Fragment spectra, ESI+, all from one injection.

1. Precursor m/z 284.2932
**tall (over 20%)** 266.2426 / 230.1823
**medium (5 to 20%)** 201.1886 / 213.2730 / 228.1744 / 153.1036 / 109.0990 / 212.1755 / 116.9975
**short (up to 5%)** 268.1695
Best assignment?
Composition C18H38NO+; not identified further. Elutes at 4019 s.

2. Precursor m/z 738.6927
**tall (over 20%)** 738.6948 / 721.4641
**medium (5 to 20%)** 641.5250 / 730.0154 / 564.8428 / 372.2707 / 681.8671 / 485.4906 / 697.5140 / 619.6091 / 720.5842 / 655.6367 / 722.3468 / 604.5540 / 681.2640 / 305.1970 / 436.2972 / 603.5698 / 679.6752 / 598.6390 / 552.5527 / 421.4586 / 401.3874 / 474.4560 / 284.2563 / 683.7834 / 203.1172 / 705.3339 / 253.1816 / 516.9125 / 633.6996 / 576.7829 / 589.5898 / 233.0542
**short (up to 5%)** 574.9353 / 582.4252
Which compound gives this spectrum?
Composition C46H92NO5+; not identified further. A better scan would help confirm this. Elutes at 4010 s.

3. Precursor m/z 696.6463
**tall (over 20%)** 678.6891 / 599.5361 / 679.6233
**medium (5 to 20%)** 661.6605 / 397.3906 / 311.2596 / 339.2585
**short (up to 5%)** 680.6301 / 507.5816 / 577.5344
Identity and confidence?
Tentative composition C43H86NO5+. Some main peaks are unassigned, so the spectrum may be mixed. Elutes at 4024 s.

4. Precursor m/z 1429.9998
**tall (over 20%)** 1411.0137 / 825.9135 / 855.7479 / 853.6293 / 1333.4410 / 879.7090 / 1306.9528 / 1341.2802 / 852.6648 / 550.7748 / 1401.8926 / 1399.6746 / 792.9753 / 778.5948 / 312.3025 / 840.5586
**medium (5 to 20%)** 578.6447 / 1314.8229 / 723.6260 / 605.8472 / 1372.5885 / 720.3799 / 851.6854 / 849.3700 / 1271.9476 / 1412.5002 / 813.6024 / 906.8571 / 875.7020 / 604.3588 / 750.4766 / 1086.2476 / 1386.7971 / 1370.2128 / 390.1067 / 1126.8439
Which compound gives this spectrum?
Tentative composition C79H147O17P2+. Another ion of the same compound would help confirm this. Some main peaks are unassigned, so the spectrum may be mixed. Elutes at 4023 s.

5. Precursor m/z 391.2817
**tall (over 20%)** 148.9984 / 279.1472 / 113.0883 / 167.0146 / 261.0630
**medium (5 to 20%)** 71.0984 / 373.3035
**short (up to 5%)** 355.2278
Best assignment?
Tentative composition C24H39O4+. A better scan would help confirm this. Some main peaks are unassigned, so the spectrum may be mixed. Elutes at 4034 s.

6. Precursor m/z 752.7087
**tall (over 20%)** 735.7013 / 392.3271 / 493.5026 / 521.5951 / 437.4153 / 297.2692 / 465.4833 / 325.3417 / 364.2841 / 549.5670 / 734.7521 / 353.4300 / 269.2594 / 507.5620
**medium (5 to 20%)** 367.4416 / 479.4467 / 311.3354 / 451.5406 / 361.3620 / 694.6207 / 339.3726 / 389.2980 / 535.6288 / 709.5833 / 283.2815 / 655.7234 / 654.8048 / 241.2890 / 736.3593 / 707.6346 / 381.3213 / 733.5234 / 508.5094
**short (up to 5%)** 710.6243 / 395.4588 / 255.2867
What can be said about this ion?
Tentative composition C47H94NO5+. Elutes at 4049 s.

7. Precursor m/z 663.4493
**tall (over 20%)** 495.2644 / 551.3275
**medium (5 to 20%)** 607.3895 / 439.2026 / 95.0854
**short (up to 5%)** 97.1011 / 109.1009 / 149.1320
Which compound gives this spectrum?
[M+H]+ of C42H63O4P, probably Tris(2,4-di-tert-butylphenyl)phosphate, CC(C)(C)c1ccc(OP(=O)(Oc2ccc(C(C)(C)C)cc2C(C)(C)C)Oc2ccc(C(C)(C)C)cc2C(C)(C)C)c(C(C)(C)C)c1. Likely class: Organic phosphoric acids and derivatives. Elutes at 4016 s.
Chance of each structure for C42H63O4P [M+H]+: Tris(2,4-di-tert-butylphenyl)phosphate, CC(C)(C)c1ccc(OP(=O)(Oc2ccc(C(C)(C)C)cc2C(C)(C)C)Oc2ccc(C(C)(C)C)cc2C(C)(C)C)c(C(C)(C)C)c1: 80% | tris(3,5-ditert-butylphenyl) phosphate, CC(C)(C)c1cc(OP(=O)(Oc2cc(C(C)(C)C)cc(C(C)(C)C)c2)Oc2cc(C(C)(C)C)cc(C(C)(C)C)c2)cc(C(C)(C)C)c1: 4% | none of these: 16%
Fragment ions: m/z 607.3895 C38H56O4P+ loss of C4H8 | m/z 551.3275 C34H48O4P+ loss of C8H16 | m/z 495.2644 C30H40O4P+ loss of C12H24 | m/z 439.2026 C26H32O4P+ | m/z 95.0854 C7H11+

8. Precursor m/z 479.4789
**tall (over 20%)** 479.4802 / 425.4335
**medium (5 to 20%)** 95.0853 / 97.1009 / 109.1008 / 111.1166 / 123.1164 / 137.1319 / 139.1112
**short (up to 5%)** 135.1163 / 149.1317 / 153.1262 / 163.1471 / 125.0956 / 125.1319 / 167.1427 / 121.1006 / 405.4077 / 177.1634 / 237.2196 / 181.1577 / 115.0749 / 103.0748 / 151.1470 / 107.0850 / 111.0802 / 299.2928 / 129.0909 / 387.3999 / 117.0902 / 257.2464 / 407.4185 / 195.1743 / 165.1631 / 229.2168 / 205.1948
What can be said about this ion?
Tentative composition C32H63O2+. Elutes at 4040 s.
Fragment ions: m/z 479.4802 precursor | m/z 425.4335 C28H57O2+ loss of C4H6 | m/z 405.4077 C28H53O+ loss of C4H10O | m/z 237.2196 C16H29O+ | m/z 181.1577 C12H21O+ | m/z 177.1634 C13H21+ | m/z 167.1427 C11H19O+ | m/z 163.1471 C12H19+ | m/z 153.1262 C10H17O+ | m/z 151.1470 C11H19+ | m/z 149.1317 C11H17+ | m/z 139.1112 C9H15O+ | m/z 137.1319 C10H17+ | m/z 135.1163 C10H15+ | m/z 125.1319 C9H17+ | m/z 125.0956 C8H13O+ | m/z 123.1164 C9H15+ | m/z 121.1006 C9H13+ | m/z 115.0749 C6H11O2+ | m/z 111.1166 C8H15+ | m/z 109.1008 C8H13+ | m/z 107.0850 C8H11+ | m/z 103.0748 C5H11O2+ | m/z 97.1009 C7H13+ | m/z 95.0853 C7H11+

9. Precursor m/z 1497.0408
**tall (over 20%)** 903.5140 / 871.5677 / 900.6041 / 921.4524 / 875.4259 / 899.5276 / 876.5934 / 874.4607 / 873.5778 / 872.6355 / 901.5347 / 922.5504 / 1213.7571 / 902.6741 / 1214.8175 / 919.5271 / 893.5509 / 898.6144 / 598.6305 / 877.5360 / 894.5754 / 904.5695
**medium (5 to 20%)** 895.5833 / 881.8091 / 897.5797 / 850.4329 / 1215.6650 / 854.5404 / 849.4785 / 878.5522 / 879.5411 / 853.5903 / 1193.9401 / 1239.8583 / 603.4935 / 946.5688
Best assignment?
Tentative composition C81H153NNaO17P2+. Another ion of the same compound would help confirm this. Some main peaks are unassigned, so the spectrum may be mixed. Elutes at 4035 s.

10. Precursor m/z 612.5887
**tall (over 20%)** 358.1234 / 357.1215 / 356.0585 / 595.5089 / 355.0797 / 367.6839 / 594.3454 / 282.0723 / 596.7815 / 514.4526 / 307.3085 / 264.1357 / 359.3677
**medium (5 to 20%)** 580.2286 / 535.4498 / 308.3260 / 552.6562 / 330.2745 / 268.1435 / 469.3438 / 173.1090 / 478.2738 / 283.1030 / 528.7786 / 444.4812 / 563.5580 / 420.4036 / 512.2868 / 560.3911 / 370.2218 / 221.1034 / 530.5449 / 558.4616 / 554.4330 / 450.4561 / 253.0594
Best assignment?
Tentative composition C38H78NO4+. Some main peaks are unassigned, so the spectrum may be mixed. Elutes at 4022 s.

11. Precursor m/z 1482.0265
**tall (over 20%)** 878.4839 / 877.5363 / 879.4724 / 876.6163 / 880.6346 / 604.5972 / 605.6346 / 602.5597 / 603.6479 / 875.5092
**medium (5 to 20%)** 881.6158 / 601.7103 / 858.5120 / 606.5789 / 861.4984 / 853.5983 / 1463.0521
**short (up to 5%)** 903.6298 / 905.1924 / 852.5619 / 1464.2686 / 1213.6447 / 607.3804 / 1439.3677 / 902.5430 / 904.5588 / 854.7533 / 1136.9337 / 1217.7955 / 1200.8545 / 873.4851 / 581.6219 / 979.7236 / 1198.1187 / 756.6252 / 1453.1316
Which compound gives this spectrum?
Tentative composition C81H150NaO17P2+. What was isolated is the M+2 isotope of that ion. Elutes at 4031 s.

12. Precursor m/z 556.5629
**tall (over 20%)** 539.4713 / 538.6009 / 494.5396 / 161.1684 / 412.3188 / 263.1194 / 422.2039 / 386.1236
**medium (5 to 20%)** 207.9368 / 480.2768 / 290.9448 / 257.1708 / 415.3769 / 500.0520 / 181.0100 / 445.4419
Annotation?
Tentative composition C35H74NO3+. A better scan would help confirm this. Elutes at 4007 s.

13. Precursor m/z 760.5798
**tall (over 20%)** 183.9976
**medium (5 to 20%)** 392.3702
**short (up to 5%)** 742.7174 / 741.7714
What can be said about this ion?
Tentative composition C42H83NO8P+. A better scan would help confirm this. Elutes at 4037 s.

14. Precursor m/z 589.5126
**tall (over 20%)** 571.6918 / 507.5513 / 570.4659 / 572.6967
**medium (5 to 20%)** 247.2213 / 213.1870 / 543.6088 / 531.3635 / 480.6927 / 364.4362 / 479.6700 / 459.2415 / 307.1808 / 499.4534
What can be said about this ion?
Tentative composition C36H70NaO4+. Another ion of the same compound would help confirm this. Elutes at 4045 s.

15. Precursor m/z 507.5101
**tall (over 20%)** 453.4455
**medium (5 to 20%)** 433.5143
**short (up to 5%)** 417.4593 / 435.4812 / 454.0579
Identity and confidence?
Tentative composition C34H67O2+. A better scan would help confirm this. Some main peaks are unassigned, so the spectrum may be mixed. Elutes at 4044 s.

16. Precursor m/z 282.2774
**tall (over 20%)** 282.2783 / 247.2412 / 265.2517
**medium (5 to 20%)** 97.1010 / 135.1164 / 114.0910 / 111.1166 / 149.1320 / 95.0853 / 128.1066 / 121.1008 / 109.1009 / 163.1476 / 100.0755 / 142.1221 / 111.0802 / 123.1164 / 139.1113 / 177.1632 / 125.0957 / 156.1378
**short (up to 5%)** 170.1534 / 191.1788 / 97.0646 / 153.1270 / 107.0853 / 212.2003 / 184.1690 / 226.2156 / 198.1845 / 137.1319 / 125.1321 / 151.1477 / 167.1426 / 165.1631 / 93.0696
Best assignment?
A weak lead: FA 18:1 amide, C18H35NO, [M+H]+. Elutes at 4009 s.
Fragment ions: m/z 282.2783 precursor | m/z 265.2517 C18H33O+ loss of NH3 | m/z 247.2412 C18H31+ loss of H2O + NH3 | m/z 226.2156 C14H28NO+ loss of C4H8 | m/z 212.2003 C13H26NO+ loss of C5H10 | m/z 198.1845 C12H24NO+ loss of C6H12 | m/z 184.1690 C11H22NO+ loss of C7H14 | m/z 170.1534 C10H20NO+ loss of C8H16 | m/z 167.1426 C11H19O+ loss of C7H17N | m/z 165.1631 C12H21+ loss of C6H15NO | m/z 156.1378 C9H18NO+ loss of C9H18 | m/z 153.1270 C10H17O+ loss of C8H19N | m/z 151.1477 C11H19+ loss of C7H17NO | m/z 149.1320 C11H17+ loss of C7H19NO | m/z 142.1221 C8H16NO+ loss of C10H20 | m/z 139.1113 C9H15O+ loss of C9H21N | m/z 137.1319 C10H17+ loss of C8H19NO | m/z 135.1164 C10H15+ loss of C8H21NO | m/z 128.1066 C7H14NO+ loss of C11H22 | m/z 125.1321 C9H17+ loss of C9H19NO | m/z 125.0957 C8H13O+ loss of C10H23N | m/z 123.1164 C9H15+ loss of C9H21NO | m/z 121.1008 C9H13+ loss of C9H23NO | m/z 114.0910 C6H12NO+ loss of C12H24 | m/z 111.1166 C8H15+ loss of C10H21NO | m/z 111.0802 C7H11O+ loss of C11H25N | m/z 109.1009 C8H13+ loss of C10H23NO | m/z 107.0853 C8H11+ loss of C10H25NO | m/z 100.0755 C5H10NO+ loss of C13H26 | m/z 97.1010 C7H13+ loss of C11H23NO | m/z 97.0646 C6H9O+ loss of C12H27N | m/z 95.0853 C7H11+ loss of C11H25NO | m/z 93.0696 C7H9+ loss of C11H27NO

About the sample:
Sample origin: Mus musculus
Mass spectrometer: LTQ Orbitrap Velos
Extract: MPLEx chloroform/methanol, lipid phase
Method: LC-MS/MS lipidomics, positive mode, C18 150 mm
Time: 1 days
Material: brain cortex
Strain: C57BL/6J
Treatment: West Nile virus E218A mutant
Study: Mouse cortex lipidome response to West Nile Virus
